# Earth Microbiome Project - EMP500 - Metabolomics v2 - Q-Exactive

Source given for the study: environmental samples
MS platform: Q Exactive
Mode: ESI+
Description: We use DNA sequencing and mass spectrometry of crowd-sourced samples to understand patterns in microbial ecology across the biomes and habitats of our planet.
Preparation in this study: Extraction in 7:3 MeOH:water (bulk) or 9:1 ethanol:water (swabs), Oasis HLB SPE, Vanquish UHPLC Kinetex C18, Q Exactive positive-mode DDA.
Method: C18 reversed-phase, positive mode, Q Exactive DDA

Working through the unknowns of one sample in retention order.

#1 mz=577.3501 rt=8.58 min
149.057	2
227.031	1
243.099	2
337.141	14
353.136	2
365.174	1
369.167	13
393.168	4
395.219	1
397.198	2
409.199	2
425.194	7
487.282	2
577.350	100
Tentative composition C34H50NaO6+. Another ion of the same compound would help confirm this. Confidence 0.60.
Annotated peaks: m/z 149.057 C7H10NaO2+; m/z 227.031 C11H8NaO4+; m/z 243.099 C13H16NaO3+; m/z 337.141 C19H22NaO4+; m/z 353.136 C19H22NaO5+; m/z 365.174 C23H25O4+; m/z 369.167 C20H26NaO5+; m/z 393.168 C22H26NaO5+; m/z 395.219 C23H32NaO4+; m/z 397.198 C22H30NaO5+; m/z 409.199 C23H30NaO5+; m/z 425.194 C23H30NaO6+; m/z 487.282 C30H40NaO4+ loss of C4H10O2; m/z 577.350 C34H50NaO6+ (precursor)

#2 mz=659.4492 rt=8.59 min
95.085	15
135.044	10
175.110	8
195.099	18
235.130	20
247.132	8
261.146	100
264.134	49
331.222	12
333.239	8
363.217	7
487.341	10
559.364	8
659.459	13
Low-mass fragments fit 95.085 C7H11+. No formula scored well. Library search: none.

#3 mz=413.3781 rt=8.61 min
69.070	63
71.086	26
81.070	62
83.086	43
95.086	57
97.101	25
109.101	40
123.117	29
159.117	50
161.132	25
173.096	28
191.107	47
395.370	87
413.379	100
The ion is C29H49O+. Class: Steroids and steroid derivatives. Confidence 0.99.
Annotated peaks: m/z 69.070 C5H9+; m/z 71.086 C5H11+; m/z 81.070 C6H9+; m/z 83.086 C6H11+; m/z 95.086 C7H11+; m/z 97.101 C7H13+; m/z 109.101 C8H13+; m/z 159.117 C12H15+; m/z 161.132 C12H17+; m/z 173.096 C12H13O+; m/z 413.379 C29H49O+ (precursor)
Structure candidates for C29H52O3 [M+H-2H2O]+, most likely first: CCC(CCC(C)C1CCC2C3CC(O)C4(O)CC(O)CCC4(C)C3CCC12C)C(C)C (0.06); CCC(CCC(C)C1CCC2C3C(O)CC4(O)CC(O)CCC4(C)C3CCC12C)C(C)C (0.04); something else (0.90)
